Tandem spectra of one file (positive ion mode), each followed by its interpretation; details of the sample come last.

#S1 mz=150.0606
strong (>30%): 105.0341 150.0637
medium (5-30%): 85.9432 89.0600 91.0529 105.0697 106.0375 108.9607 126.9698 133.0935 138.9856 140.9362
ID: Fragments with one fitting formula: 89.0600 C4H9O2+. Retention time: 711 s.

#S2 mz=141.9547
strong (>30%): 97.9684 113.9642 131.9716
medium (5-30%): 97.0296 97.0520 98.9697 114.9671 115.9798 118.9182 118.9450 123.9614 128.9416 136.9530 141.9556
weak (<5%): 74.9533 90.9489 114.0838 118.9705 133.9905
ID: Reads as inorganic or metal-containing ion. Estimated probability 0.80. Retention time: 711 s.

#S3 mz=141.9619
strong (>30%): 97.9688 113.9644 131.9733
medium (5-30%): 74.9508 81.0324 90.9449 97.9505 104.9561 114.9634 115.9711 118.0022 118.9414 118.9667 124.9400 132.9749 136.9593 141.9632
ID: Reads as inorganic or metal-containing ion. Estimated probability 0.80. Retention time: 712 s.

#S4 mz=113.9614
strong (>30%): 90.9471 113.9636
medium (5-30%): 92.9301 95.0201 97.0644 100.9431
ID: Reads as inorganic or metal-containing ion. A better scan would help confirm this. Estimated probability 0.69. Retention time: 722 s.

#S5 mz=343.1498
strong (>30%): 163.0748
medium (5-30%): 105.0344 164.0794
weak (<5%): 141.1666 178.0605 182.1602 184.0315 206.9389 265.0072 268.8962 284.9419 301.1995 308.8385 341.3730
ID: Ranked ion formulas (unconfirmed): C15H23N2O7+ (44% of fragment height). Retention time: 723 s.

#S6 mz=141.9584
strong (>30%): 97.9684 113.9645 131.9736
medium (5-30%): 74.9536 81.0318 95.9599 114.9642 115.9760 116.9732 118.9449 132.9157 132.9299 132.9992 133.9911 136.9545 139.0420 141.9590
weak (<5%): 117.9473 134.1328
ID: Reads as inorganic or metal-containing ion. Estimated probability 0.80. Retention time: 725 s.

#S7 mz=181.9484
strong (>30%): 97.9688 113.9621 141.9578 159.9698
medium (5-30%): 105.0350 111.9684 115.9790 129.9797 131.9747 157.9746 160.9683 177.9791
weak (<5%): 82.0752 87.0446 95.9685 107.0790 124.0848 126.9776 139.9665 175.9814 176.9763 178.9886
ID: Reads as inorganic or metal-containing ion. Estimated probability 0.80. Retention time: 725 s.

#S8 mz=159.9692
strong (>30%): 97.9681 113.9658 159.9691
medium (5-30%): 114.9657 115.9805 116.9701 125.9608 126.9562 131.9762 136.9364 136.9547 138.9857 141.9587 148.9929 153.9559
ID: Reads as inorganic or metal-containing ion. Estimated probability 0.65. Retention time: 728 s.

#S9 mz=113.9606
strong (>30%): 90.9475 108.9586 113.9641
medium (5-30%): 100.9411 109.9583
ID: Reads as inorganic or metal-containing ion. A better scan would help confirm this. Estimated probability 0.64. Retention time: 742 s.

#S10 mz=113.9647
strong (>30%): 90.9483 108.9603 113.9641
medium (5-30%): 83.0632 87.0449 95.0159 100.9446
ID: Probably not a sample metabolite as such: iron adduct ion, FeC2H4NO+. Estimated probability 0.96. Retention time: 747 s.

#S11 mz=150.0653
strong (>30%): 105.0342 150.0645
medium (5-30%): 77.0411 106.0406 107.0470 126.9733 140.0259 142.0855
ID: Ion formula probably C7H8N3O+. A better scan would help confirm this. Retention time: 750 s.

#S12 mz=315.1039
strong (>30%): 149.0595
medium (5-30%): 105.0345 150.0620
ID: Unknown. Retention time: 751 s.

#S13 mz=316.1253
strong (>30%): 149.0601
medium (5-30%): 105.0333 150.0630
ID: Tentatively Diethylene glycol dibenzoate, O=C(OCCOCCOC(=O)c1ccccc1)c1ccccc1 (C18H18O5, [M+H]+). What was isolated is the M+1 isotope of that ion. Estimated probability 0.52. Retention time: 752 s.

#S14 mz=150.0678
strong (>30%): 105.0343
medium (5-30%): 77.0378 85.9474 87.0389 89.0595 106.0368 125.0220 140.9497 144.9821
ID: Fragments with one fitting formula: 77.0378 C6H5+. Retention time: 764 s.

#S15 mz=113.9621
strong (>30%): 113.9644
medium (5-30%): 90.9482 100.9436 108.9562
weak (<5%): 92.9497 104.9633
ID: Reads as inorganic or metal-containing ion. A better scan would help confirm this. Estimated probability 0.60. Retention time: 769 s.

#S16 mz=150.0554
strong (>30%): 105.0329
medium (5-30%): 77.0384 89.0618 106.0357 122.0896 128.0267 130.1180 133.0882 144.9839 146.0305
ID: Ion formula probably C8H8NO2+. A better scan would help confirm this. Estimated probability 0.88. Retention time: 775 s.
Annotated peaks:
- m/z 77.0384 C6H5+ (C2H3NO2 lost)
- m/z 105.0329 C7H5O+ (CH3NO lost)

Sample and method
Organism or sample type: Homo sapiens
Instrument: maXis
Study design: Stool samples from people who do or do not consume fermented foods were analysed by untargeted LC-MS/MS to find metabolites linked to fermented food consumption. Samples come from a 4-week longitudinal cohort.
Material: feces
Data set: Danone fermentation study
Keywords: fecal, fermentation, fermented foods
